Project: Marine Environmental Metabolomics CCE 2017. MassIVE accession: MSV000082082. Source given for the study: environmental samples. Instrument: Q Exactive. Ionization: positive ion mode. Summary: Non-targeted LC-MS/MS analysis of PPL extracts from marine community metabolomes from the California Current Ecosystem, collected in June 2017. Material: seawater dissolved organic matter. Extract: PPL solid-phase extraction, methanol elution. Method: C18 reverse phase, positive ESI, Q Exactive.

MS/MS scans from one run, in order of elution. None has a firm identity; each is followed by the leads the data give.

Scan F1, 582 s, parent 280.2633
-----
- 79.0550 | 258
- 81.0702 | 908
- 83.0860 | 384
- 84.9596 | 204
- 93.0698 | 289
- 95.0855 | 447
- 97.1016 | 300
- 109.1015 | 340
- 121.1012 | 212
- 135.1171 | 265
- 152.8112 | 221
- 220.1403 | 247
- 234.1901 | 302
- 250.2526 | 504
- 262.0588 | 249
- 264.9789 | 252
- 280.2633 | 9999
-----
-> Low-mass fragments fit 135.1171 C10H15+, 121.1012 C9H13+, 109.1015 C8H13+, 97.1016 C7H13+, 95.0855 C7H11+, 93.0698 C7H9+, 83.0860 C6H11+, 81.0702 C6H9+. No confident formula. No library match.

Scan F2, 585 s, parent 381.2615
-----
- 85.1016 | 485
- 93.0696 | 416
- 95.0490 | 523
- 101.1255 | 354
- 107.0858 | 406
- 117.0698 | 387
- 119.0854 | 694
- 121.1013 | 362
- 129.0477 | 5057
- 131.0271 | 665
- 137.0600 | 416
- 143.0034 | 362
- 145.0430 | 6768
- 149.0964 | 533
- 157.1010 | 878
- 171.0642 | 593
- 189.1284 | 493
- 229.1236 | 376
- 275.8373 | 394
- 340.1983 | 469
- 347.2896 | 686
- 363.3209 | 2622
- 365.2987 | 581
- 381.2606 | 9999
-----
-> Low-mass fragments fit 157.1010 C12H13+, 149.0964 C10H13O+, 137.0600 C8H9O2+, 121.1013 C9H13+, 119.0854 C9H11+, 117.0698 C9H9+, 107.0858 C8H11+, 95.0490 C6H7O+, 93.0696 C7H9+, 85.1016 C6H13+. No confident formula. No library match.

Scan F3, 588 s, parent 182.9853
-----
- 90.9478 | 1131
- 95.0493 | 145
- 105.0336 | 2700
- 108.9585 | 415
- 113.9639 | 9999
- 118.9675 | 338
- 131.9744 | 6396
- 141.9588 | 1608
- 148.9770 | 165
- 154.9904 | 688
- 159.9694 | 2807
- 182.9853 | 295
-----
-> Reads as inorganic or metal-containing ion. Estimated probability 0.80.

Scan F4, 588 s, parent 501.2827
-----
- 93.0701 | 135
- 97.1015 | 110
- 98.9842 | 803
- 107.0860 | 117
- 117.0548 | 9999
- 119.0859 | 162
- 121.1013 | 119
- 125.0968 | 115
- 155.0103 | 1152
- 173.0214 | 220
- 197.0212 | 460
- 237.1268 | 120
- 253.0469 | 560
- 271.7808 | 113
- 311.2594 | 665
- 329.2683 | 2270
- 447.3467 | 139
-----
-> Low-mass fragments fit 117.0548 C5H9O3+. No confident formula. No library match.

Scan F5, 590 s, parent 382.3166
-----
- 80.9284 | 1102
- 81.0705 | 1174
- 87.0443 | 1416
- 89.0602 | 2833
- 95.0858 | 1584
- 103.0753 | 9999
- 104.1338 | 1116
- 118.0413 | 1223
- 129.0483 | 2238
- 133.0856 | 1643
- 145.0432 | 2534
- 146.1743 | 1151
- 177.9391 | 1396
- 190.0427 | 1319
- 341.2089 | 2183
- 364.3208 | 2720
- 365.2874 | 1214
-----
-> Low-mass fragments fit 133.0856 C6H13O3+, 103.0753 C5H11O2+, 95.0858 C7H11+, 89.0602 C4H9O2+, 87.0443 C4H7O2+, 81.0705 C6H9+. Possible markers: 133.0856 (polyethylene glycol unit), 89.0602 (polyethylene glycol unit). No confident formula. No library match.

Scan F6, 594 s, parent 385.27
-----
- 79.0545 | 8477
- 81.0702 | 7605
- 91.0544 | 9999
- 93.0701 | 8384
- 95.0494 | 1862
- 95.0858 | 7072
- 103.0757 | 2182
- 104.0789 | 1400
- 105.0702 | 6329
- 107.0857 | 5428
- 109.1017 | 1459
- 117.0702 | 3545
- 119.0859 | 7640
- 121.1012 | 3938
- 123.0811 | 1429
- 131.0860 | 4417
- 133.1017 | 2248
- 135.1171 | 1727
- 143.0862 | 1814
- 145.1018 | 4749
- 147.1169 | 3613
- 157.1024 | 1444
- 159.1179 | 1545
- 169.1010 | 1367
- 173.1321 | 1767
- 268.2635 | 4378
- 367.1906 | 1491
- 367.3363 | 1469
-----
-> Low-mass fragments fit 169.1010 C13H13+, 147.1169 C11H15+, 143.0862 C11H11+, 135.1171 C10H15+, 133.1017 C10H13+, 131.0860 C10H11+, 123.0811 C8H11O+, 121.1012 C9H13+, 119.0859 C9H11+, 117.0702 C9H9+, 109.1017 C8H13+, 107.0857 C8H11+, 105.0702 C8H9+, 103.0757 C5H11O2+, 95.0858 C7H11+, 95.0494 C6H7O+, 93.0701 C7H9+, 91.0544 C7H7+, 81.0702 C6H9+, 79.0545 C6H7+. Possible markers: 91.0544 (benzyl or tropylium). No confident formula. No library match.

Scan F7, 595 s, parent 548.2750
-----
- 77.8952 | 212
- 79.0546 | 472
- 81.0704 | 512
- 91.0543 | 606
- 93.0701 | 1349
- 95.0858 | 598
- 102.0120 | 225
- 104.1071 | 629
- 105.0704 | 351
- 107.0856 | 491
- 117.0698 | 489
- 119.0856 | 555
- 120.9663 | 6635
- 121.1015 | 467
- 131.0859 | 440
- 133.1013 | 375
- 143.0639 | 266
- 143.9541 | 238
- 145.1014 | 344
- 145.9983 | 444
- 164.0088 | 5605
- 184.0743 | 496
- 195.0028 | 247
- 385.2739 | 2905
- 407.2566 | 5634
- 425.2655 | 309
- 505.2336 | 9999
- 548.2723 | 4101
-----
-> Low-mass fragments fit 119.0856 C9H11+, 104.1071 C5H14NO+, 95.0858 C7H11+, 93.0701 C7H9+, 91.0543 C7H7+, 81.0704 C6H9+. No confident formula. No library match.

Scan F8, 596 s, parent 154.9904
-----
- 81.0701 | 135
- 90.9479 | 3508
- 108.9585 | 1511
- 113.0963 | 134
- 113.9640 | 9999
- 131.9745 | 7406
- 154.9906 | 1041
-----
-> Reads as inorganic or metal-containing ion. Estimated probability 0.80.

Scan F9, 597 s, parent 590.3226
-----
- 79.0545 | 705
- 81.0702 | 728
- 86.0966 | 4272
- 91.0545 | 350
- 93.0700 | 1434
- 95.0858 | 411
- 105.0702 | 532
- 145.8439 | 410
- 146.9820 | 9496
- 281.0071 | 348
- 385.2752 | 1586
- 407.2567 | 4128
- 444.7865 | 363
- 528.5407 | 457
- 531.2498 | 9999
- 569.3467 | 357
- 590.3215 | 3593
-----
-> Low-mass fragments fit 105.0702 C8H9+, 93.0700 C7H9+, 86.0966 C5H12N+, 81.0702 C6H9+, 79.0545 C6H7+. Possible markers: 86.0966 (leucine or isoleucine immonium). No confident formula. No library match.

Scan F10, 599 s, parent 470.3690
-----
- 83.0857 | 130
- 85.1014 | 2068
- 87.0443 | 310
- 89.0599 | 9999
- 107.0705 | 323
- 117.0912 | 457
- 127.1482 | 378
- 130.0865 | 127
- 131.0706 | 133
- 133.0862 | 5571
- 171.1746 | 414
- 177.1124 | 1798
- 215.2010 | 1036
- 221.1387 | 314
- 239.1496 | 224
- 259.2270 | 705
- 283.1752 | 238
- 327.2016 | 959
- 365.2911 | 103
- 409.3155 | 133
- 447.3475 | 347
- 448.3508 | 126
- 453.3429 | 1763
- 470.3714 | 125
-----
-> Low-mass fragments fit 133.0862 C6H13O3+, 89.0599 C4H9O2+, 85.1014 C6H13+. Possible markers: 133.0862 (polyethylene glycol unit), 89.0599 (polyethylene glycol unit). No confident formula. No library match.

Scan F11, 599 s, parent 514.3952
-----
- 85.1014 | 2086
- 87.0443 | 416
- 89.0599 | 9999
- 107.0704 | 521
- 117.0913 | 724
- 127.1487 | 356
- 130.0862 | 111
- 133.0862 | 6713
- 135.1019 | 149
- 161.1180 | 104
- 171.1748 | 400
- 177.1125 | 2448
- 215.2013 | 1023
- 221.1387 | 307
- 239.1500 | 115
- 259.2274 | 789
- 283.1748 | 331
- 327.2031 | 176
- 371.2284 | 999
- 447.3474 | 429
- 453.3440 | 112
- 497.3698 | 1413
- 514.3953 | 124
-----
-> Low-mass fragments fit 133.0862 C6H13O3+, 117.0913 C6H13O2+, 107.0704 C4H11O3+, 89.0599 C4H9O2+, 85.1014 C6H13+. Possible markers: 133.0862 (polyethylene glycol unit), 89.0599 (polyethylene glycol unit). No confident formula. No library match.

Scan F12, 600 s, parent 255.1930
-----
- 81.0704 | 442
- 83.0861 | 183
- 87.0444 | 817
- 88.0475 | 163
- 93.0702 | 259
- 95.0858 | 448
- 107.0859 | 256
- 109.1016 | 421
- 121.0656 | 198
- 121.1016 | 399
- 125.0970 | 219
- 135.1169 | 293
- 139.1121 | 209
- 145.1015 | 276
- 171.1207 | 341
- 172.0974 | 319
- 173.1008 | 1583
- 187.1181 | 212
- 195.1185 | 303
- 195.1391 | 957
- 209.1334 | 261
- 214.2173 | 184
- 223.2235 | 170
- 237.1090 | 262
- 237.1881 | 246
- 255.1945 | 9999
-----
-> No confident formula. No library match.

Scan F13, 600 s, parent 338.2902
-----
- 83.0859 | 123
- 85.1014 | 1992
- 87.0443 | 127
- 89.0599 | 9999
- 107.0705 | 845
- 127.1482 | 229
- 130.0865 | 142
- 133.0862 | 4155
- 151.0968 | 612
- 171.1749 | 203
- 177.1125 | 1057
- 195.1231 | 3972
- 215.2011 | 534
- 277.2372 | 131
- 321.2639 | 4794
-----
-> Low-mass fragments fit 151.0968 C6H15O4+, 133.0862 C6H13O3+, 107.0705 C4H11O3+, 89.0599 C4H9O2+, 85.1014 C6H13+. Possible markers: 133.0862 (polyethylene glycol unit), 89.0599 (polyethylene glycol unit). No confident formula. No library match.

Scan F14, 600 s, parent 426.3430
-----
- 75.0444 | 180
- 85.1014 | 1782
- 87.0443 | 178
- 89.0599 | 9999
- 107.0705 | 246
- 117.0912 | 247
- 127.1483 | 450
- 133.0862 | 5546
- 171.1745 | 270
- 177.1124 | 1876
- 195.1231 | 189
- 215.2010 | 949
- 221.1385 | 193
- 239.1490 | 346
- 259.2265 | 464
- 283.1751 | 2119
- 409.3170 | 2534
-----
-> Low-mass fragments fit 133.0862 C6H13O3+, 89.0599 C4H9O2+, 85.1014 C6H13+. Possible markers: 133.0862 (polyethylene glycol unit), 89.0599 (polyethylene glycol unit). No confident formula. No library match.

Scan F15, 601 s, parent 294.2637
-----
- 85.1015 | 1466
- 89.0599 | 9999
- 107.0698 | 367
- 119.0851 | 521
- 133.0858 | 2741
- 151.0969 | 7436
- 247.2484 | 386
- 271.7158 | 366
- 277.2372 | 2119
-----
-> Low-mass fragments fit 151.0969 C6H15O4+, 89.0599 C4H9O2+, 85.1015 C6H13+. Possible markers: 89.0599 (polyethylene glycol unit). No confident formula. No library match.

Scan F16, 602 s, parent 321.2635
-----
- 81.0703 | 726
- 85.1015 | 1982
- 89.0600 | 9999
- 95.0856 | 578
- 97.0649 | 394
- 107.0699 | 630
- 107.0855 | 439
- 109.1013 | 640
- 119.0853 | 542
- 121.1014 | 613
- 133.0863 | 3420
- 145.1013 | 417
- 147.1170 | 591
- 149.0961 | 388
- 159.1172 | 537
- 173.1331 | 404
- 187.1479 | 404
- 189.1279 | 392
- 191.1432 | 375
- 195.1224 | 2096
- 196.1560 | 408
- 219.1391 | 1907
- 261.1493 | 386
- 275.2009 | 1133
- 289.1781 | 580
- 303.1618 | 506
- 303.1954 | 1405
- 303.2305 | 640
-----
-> Low-mass fragments fit 133.0863 C6H13O3+, 121.1014 C9H13+, 119.0853 C9H11+, 109.1013 C8H13+, 95.0856 C7H11+, 89.0600 C4H9O2+, 85.1015 C6H13+, 81.0703 C6H9+. Possible markers: 133.0863 (polyethylene glycol unit), 89.0600 (polyethylene glycol unit). No confident formula. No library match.

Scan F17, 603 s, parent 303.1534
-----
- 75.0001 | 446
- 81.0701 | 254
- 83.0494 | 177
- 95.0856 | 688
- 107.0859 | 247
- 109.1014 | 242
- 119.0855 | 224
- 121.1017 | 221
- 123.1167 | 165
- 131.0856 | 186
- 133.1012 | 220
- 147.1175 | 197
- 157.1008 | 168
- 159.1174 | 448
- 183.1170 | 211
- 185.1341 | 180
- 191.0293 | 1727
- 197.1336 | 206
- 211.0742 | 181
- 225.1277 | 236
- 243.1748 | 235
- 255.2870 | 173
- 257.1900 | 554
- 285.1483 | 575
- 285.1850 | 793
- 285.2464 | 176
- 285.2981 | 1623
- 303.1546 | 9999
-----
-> Low-mass fragments fit 159.1174 C12H15+, 147.1175 C11H15+, 133.1012 C10H13+, 131.0856 C10H11+, 123.1167 C9H15+, 121.1017 C9H13+, 119.0855 C9H11+, 109.1014 C8H13+, 107.0859 C8H11+, 95.0856 C7H11+, 83.0494 C5H7O+, 81.0701 C6H9+. No confident formula. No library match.

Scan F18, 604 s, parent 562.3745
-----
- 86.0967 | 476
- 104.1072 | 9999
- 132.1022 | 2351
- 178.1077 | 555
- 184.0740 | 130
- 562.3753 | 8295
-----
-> Low-mass fragments fit 132.1022 C6H14NO2+, 104.1072 C5H14NO+. Possible markers: 104.1072 (choline). No confident formula. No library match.

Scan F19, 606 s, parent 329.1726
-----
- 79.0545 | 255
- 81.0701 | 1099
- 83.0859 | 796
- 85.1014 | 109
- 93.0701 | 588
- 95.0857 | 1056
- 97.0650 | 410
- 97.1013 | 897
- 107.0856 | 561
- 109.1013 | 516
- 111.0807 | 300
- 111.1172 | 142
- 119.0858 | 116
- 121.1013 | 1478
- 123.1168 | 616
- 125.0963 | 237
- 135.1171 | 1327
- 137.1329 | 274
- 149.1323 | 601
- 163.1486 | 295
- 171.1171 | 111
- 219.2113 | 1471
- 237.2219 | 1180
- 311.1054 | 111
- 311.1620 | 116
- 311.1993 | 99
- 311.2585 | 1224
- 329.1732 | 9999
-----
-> Low-mass fragments fit 171.1171 C13H15+, 163.1486 C12H19+, 149.1323 C11H17+, 137.1329 C10H17+, 135.1171 C10H15+, 125.0963 C8H13O+, 123.1168 C9H15+, 121.1013 C9H13+, 119.0858 C9H11+, 111.1172 C8H15+, 111.0807 C7H11O+, 109.1013 C8H13+, 107.0856 C8H11+, 97.1013 C7H13+, 97.0650 C6H9O+, 95.0857 C7H11+, 93.0701 C7H9+, 85.1014 C6H13+, 83.0859 C6H11+, 81.0701 C6H9+, 79.0545 C6H7+. No confident formula. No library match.
